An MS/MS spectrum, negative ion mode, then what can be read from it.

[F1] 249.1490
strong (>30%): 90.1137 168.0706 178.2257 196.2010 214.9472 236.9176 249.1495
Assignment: Ion formula probably C15H21O3-. Much of the strong signal is not assigned to this ion.
